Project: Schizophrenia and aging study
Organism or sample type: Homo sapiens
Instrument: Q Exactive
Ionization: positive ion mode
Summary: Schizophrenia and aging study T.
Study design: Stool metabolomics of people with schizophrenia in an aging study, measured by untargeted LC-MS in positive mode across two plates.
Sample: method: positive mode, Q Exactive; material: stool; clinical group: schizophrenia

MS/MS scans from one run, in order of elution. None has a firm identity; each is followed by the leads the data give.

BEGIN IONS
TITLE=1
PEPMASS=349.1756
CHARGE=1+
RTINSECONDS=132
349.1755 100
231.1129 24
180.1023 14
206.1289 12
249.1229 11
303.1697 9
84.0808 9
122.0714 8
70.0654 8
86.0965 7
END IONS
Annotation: Neutral losses: CH2O2 to 303.1697. Assigned ions: 303.1697 C17H23N2O3+, 249.1229 C13H17N2O3+, 231.1129 C13H15N2O2+, 180.1023 C10H14NO2+, 84.0808 C5H10N+, 70.0654 C4H8N+. Ion C18H25N2O5+, likely [M+H]+ of C18H24N2O5; structure open.

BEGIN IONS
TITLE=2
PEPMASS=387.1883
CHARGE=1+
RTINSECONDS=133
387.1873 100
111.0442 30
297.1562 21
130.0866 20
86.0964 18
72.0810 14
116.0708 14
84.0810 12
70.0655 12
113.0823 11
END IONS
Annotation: Best ion formula, uncertain: C16H27N4O7+. A better scan would help confirm this.

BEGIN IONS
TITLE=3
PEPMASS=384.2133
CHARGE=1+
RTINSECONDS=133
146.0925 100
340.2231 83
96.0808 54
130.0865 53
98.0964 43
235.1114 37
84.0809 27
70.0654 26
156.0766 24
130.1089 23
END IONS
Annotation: Neutral losses: CO2 to 340.2231. Small ions: 156.0766 C6H10N3O2+, 146.0925 C5H12N3O2+, 130.0865 C6H12NO2+, 98.0964 C6H12N+, 96.0808 C6H10N+, 84.0809 C5H10N+, 70.0654 C4H8N+. Commonly read as 84.0809 (lysine or pipecolate immonium), 70.0654 (proline immonium), though other structures fit. Formula candidates: C18H30N3O6+ 0.48. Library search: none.

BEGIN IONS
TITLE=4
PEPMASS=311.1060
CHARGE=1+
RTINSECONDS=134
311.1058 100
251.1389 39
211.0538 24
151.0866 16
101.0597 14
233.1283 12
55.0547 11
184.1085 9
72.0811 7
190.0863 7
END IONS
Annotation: Best ion formula, uncertain: C17H16ClN4+. This ion alone may not settle the call.

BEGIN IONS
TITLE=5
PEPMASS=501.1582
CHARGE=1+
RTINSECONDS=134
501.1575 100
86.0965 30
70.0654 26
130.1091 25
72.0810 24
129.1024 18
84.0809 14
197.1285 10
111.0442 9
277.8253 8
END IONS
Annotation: Small ions: 129.1024 C6H13N2O+, 111.0442 C6H7O2+, 86.0965 C5H12N+, 84.0809 C5H10N+, 72.0810 C4H10N+, 70.0654 C4H8N+. Commonly read as 86.0965 (leucine or isoleucine immonium), 84.0809 (lysine or pipecolate immonium), 70.0654 (proline immonium), though other structures fit. Formula: undetermined. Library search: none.

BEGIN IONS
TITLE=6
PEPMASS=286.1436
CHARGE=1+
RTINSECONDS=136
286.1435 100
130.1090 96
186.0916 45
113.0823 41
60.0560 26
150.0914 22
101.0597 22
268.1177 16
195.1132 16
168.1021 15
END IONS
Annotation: Best ion formula, uncertain: C17H20NO3+.

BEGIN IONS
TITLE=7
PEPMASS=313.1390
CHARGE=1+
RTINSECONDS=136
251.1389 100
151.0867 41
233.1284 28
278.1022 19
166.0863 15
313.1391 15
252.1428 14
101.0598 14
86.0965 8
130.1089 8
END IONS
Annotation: Neutral losses: H2O + NH3 to 278.1022, C6H10O5 to 151.0867. Best ion formula, uncertain: C14H21N2O6+. A better scan would help confirm this.

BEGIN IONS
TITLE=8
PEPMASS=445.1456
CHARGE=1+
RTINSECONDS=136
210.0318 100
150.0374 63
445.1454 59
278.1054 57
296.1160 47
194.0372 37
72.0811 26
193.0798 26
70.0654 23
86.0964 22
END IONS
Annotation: Fragments: 296.1160 C14H19ClN3O2+, 278.1054 C14H17ClN3O+, 210.0318 C10H9ClNO2+, 150.0374 C8H8NS+. Ion C22H26ClN4O2S+, likely [M+H]+ of C22H25ClN4O2S; structure open.

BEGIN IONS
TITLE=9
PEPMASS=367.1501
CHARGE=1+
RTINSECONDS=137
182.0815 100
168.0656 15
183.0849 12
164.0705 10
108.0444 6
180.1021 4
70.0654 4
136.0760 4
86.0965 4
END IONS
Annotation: Neutral losses: C8H13NO5 to 164.0705. Main product ions: 182.0815 C9H12NO3+, 168.0656 C8H10NO3+, 164.0705 C9H10NO2+. Best ion formula, uncertain: C17H23N2O7+.

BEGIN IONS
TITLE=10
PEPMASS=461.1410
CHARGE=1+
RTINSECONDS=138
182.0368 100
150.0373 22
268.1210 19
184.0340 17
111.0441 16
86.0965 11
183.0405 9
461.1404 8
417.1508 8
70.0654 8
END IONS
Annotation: Small ions: 111.0441 C6H7O2+, 86.0965 C5H12N+, 70.0654 C4H8N+. Formula candidates: C19H29N2O7S2+ 0.30. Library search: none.

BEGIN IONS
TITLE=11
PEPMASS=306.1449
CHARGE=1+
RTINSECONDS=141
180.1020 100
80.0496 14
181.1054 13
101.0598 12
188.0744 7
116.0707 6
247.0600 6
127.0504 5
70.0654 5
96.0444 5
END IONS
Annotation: Assigned ions: 180.1020 C10H14NO2+, 127.0504 C5H7N2O2+, 116.0707 C5H10NO2+, 101.0598 C5H9O2+, 80.0496 C5H6N+, 70.0654 C4H8N+. Best ion formula, uncertain: C15H20N3O4+.
Structure candidates for C15H19N3O4 [M+H]+, most likely first: 12% Cc1cn(C2CC(Cn3cccc3)C(CO)O2)c(=O)[nH]c1=O (in silico); 88% not listed

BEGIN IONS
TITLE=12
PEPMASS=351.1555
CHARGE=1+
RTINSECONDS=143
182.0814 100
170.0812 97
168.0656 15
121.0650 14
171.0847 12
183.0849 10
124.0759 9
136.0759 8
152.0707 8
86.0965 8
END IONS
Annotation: Best ion formula, uncertain: C17H23N2O6+. The call may need more than this one scan.

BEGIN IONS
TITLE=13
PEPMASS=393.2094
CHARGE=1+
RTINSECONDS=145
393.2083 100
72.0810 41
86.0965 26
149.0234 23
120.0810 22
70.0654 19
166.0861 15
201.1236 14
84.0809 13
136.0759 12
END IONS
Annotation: Small ions: 136.0759 C8H10NO+, 120.0810 C8H10N+, 86.0965 C5H12N+, 84.0809 C5H10N+, 72.0810 C4H10N+, 70.0654 C4H8N+. Commonly read as 136.0759 (tyrosine immonium), 120.0810 (phenylalanine immonium), 86.0965 (leucine or isoleucine immonium), though other structures fit. Formula: undetermined. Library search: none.

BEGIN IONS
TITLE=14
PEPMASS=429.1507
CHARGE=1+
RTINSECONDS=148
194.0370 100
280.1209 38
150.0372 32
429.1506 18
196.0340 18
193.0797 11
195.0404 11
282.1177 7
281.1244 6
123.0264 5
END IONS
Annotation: [M+H]+ of C22H25ClN4OS; best candidate, uncertain: CSc1ccccc1C(=N)N1CCN(CCc2cc3c(cc2Cl)NC(=O)C3)CC1. Likely class: Indoles and derivatives.
Structure candidates for C22H25ClN4OS [M+H]+, most likely first: 64% CSc1ccccc1C(=N)N1CCN(CCc2cc3c(cc2Cl)NC(=O)C3)CC1; 36% not listed

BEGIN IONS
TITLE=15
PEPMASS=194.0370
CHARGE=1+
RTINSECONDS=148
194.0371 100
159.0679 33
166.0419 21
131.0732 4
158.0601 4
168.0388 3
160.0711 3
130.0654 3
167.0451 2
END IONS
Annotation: Neutral losses: CO to 166.0419, HCl to 158.0601. Main product ions: 166.0419 C9H9ClN+, 158.0601 C10H8NO+. Ion C10H9ClNO+, likely [M+H]+ of C10H8ClNO; structure open.

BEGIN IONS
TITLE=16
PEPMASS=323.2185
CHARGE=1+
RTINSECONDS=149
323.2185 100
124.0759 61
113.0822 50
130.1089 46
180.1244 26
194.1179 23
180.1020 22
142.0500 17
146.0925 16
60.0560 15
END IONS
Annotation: Formula candidates: C15H27N6O2+ 0.65. The first would be C15H26N6O2 as [M+H]+. Under C15H27N6O2+: main product ions: 194.1179 C11H16NO2+, 180.1244 C8H14N5+, 180.1020 C10H14NO2+, 146.0925 C5H12N3O2+, 124.0759 C7H10NO+, 113.0822 C4H9N4+. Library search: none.

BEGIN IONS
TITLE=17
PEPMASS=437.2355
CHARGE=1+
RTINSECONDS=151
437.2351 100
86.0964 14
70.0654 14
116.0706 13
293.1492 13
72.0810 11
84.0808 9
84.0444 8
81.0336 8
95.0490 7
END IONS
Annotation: Small ions: 116.0706 C5H10NO2+, 95.0490 C6H7O+, 86.0964 C5H12N+, 84.0808 C5H10N+, 84.0444 C4H6NO+, 81.0336 C5H5O+, 72.0810 C4H10N+, 70.0654 C4H8N+. Commonly read as 86.0964 (leucine or isoleucine immonium), 84.0808 (lysine or pipecolate immonium), 84.0444 (glutamate or glutamine fragment), though other structures fit. Formula: undetermined. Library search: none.

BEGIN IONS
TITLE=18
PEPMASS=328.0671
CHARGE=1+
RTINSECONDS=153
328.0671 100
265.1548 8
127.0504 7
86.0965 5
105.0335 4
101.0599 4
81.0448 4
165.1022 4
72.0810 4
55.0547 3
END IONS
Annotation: Small ions: 127.0504 C5H7N2O2+, 101.0599 C5H9O2+, 86.0965 C5H12N+, 81.0448 C4H5N2+, 72.0810 C4H10N+, 55.0547 C4H7+. Commonly read as 86.0965 (leucine or isoleucine immonium), though other structures fit. Formula: undetermined. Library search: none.

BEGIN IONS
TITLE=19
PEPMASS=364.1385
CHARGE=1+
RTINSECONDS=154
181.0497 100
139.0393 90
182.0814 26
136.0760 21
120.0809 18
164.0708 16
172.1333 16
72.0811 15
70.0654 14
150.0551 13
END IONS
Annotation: Main product ions: 182.0814 C9H12NO3+, 181.0497 C9H9O4+, 139.0393 C7H7O3+. Best ion formula, uncertain: C18H22NO7+.

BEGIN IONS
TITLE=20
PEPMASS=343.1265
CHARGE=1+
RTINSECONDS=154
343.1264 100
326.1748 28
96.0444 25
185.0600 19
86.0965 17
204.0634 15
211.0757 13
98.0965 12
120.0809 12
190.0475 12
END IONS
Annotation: Small ions: 120.0809 C8H10N+, 98.0965 C6H12N+, 96.0444 C5H6NO+, 86.0965 C5H12N+. Commonly read as 120.0809 (phenylalanine immonium), 86.0965 (leucine or isoleucine immonium), though other structures fit. Formula: undetermined. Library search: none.

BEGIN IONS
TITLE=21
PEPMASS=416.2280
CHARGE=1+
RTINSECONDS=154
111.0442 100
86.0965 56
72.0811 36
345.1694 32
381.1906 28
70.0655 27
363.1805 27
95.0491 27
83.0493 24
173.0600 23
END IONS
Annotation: Neutral losses: H2O + NH3 to 381.1906. Fragment formulas: 381.1906 C20H29O7+, 345.1694 C20H25O5+, 111.0442 C6H7O2+. Best ion formula, uncertain: C20H34NO8+.

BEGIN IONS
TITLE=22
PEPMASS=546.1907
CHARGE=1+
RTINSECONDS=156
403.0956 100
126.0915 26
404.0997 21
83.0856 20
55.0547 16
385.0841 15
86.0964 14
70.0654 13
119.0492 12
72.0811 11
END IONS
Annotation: Small ions: 126.0915 C7H12NO+, 86.0964 C5H12N+, 83.0856 C6H11+, 72.0811 C4H10N+, 70.0654 C4H8N+, 55.0547 C4H7+. Formula: undetermined. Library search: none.

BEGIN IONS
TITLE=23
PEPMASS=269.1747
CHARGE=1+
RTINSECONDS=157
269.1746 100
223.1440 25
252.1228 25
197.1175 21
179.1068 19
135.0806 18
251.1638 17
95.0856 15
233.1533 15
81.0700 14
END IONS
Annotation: Neutral losses: H2O to 251.1638, 2 H2O to 233.1533. Fragment formulas: 197.1175 C11H17O3+, 179.1068 C11H15O2+, 135.0806 C9H11O+. Composition C15H25O4+; not identified further.
Structure candidates for C15H24O4 [M+H]+, most likely first: 31% Deoxydihydro-artemisinin, CC1CCC2C(C)C(O)OC3OC4(C)CCC1C32O4; 69% not listed

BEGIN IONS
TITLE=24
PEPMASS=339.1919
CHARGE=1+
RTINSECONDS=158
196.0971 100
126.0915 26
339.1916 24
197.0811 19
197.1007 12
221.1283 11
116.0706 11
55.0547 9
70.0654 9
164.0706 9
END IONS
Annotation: Best ion formula, uncertain: C17H27N2O5+. This ion alone may not settle the call.

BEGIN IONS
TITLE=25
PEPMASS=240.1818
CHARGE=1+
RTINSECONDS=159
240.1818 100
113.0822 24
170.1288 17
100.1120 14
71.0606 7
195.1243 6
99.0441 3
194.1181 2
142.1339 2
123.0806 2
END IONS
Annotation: Neutral losses: C2H7N to 195.1243. Small ions: 170.1288 C8H16N3O+, 142.1339 C7H16N3+, 113.0822 C4H9N4+, 71.0606 C3H7N2+. Formula candidates: C11H22N5O+ 0.37. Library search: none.

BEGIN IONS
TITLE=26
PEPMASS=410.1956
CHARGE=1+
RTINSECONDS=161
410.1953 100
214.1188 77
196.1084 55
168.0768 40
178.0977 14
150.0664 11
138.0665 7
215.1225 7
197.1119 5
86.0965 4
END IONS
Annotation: Small ions: 168.0768 C7H10N3O2+, 138.0665 C6H8N3O+. Formula: undetermined. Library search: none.

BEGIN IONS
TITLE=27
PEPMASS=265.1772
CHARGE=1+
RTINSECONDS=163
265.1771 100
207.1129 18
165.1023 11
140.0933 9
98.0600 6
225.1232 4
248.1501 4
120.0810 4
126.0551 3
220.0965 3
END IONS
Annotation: Neutral losses: NH3 to 248.1501. Small ions: 140.0933 C5H10N5+. Formula: undetermined. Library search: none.

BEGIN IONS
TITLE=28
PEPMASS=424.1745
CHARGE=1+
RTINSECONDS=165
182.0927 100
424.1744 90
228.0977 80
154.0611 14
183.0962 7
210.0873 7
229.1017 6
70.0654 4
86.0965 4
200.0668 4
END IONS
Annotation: Small ions: 154.0611 C6H8N3O2+. Formula candidates: C19H27ClN5O4+ 0.09. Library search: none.

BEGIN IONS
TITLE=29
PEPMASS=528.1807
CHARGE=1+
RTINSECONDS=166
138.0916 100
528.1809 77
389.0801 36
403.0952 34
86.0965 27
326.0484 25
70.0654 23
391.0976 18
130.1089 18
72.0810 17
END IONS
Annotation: Small ions: 138.0916 C8H12NO+, 86.0965 C5H12N+, 72.0810 C4H10N+, 70.0654 C4H8N+. Commonly read as 86.0965 (leucine or isoleucine immonium), 70.0654 (proline immonium), though other structures fit. Formula: undetermined. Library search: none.

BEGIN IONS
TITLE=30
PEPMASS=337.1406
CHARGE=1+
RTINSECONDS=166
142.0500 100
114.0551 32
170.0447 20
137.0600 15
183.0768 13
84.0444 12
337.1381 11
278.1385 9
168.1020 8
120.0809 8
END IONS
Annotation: Small ions: 142.0500 C6H8NO3+, 120.0809 C8H10N+, 114.0551 C5H8NO2+, 84.0444 C4H6NO+. Formula candidates: C16H21N2O6+ 0.29. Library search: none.

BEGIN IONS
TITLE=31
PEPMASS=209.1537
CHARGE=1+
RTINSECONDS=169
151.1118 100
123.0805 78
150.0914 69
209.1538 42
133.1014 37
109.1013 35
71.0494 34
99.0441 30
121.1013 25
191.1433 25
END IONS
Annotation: Neutral losses: H2O to 191.1433. Fragment formulas: 151.1118 C10H15O+, 133.1014 C10H13+, 123.0805 C8H11O+. Ion C13H21O2+, likely [M+H]+ of C13H20O2; structure open.
Structure candidates for C13H20O2 [M+H]+, most likely first: 22% CC(=O)C=CC12OC1(C)CCCC2(C)C; 9% 3,5,5-trimethyl-4-(3-oxobutyl)cyclohex-2-en-1-one, CC(=O)CCC1C(C)=CC(=O)CC1(C)C; 69% not listed

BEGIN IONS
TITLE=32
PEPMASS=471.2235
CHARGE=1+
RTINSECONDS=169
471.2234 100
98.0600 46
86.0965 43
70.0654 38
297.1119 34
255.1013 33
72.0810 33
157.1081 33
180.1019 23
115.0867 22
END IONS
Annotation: Best ion formula, uncertain: C24H31N4O6+. This ion alone may not settle the call.

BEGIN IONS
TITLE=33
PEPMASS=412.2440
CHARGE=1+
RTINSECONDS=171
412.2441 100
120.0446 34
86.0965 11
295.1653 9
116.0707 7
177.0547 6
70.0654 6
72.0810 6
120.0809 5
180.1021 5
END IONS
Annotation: Small ions: 120.0809 C8H10N+, 116.0707 C5H10NO2+, 86.0965 C5H12N+, 72.0810 C4H10N+, 70.0654 C4H8N+. Commonly read as 120.0809 (phenylalanine immonium), 86.0965 (leucine or isoleucine immonium), 70.0654 (proline immonium), though other structures fit. Formula: undetermined. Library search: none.

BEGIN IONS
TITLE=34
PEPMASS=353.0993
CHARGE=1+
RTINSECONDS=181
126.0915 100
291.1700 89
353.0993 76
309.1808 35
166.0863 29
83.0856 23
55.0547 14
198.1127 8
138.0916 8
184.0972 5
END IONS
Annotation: Best ion formula, uncertain: C18H18NaO6+. This ion alone may not settle the call. Some main peaks are unassigned, so the spectrum may be mixed.
